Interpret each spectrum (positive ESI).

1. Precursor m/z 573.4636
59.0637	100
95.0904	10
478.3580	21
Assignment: The ion is C35H66KO3+. Another ion of the same compound would help confirm this. tR 441 s.

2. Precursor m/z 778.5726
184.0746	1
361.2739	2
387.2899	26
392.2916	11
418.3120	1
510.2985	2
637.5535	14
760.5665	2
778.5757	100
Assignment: Tentatively the lipid PE O-40:6 (C45H80NO7P, [M+H]+). Confidence 0.55. tR 442 s.
Annotated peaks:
  778.5757 = C45H81NO7P+ precursor
  760.5665 = C45H79NO6P+ (H2O lost)
  510.2985 = C27H45NO6P+
  392.2916 = C20H43NO4P+
  387.2899 = C25H39O3+
  361.2739 = C23H37O3+
  184.0746 = C5H15NO4P+

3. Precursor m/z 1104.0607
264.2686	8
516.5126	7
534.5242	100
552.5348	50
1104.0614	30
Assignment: Ion formula probably C70H139N2O6+. Much of the strong signal is not assigned to this ion. tR 432 s.

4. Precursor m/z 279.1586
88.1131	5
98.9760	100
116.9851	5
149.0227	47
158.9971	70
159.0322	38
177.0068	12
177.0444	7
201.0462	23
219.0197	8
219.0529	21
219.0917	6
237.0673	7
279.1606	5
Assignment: Likely calcium adduct ion: CaC10H27N2O4+. Confidence 0.73. tR 456 s.

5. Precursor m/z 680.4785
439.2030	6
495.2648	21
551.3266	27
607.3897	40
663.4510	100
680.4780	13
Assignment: The ion is C42H67NO4P+. tR 457 s.

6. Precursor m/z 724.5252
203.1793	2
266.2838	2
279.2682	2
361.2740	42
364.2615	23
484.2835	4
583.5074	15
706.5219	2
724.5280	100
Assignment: Tentatively the lipid PE O-36:5 (C41H74NO7P, [M+H]+). Confidence 0.59. tR 403 s.
Annotated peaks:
  724.5280 = C41H75NO7P+ precursor
  706.5219 = C41H73NO6P+ (H2O lost)
  583.5074 = C39H67O3+
  484.2835 = C25H43NO6P+
  364.2615 = C18H39NO4P+
  361.2740 = C23H37O3+
  279.2682 = C19H35O+
  266.2838 = C18H36N+
  203.1793 = C15H23+

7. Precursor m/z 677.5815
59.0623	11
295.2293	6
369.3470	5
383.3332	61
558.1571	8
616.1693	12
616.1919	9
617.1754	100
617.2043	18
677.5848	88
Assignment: Ion formula probably C41H77N2O5+. Another ion of the same compound would help confirm this. Much of the strong signal is not assigned to this ion. tR 464 s.

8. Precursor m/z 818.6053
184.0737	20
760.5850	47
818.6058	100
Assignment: Ion formula probably C48H85NO7P+. This scan alone may not settle the call. tR 399 s.

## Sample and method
Organism or sample type: Rattus norvegicus
Treatment: caloric restriction 40%
Genotype: low capacity runner
Method: reversed phase LC-QTOF
Material: plasma
Time: 52 weeks of diet
Feeding state: Fed
Dataset: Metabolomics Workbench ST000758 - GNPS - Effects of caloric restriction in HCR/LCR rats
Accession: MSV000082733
